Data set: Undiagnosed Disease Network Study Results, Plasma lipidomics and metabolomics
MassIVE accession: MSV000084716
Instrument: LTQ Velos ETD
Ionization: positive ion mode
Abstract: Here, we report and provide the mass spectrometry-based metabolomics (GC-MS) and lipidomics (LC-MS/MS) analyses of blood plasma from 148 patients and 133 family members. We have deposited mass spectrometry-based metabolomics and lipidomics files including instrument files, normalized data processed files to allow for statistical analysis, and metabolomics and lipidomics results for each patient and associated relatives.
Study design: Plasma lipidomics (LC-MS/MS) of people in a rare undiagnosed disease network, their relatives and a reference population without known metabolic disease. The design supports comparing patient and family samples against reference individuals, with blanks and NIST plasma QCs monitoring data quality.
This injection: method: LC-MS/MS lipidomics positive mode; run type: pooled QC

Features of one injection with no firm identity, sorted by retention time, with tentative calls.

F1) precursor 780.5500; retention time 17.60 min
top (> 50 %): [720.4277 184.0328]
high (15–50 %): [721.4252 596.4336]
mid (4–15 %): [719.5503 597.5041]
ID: Best ion formula, uncertain: C44H79NO8P+. A better scan would help confirm this. Some main peaks are unassigned, so the spectrum may be mixed.

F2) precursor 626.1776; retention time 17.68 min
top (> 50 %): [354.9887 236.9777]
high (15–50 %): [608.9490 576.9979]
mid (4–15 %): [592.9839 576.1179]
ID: Likely siloxane background ion. A better scan would help confirm this. (p = 0.93)

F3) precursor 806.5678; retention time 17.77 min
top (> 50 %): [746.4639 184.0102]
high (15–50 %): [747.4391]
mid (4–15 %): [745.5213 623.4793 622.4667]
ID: Best ion formula, uncertain: C46H81NO8P+. A better scan would help confirm this.
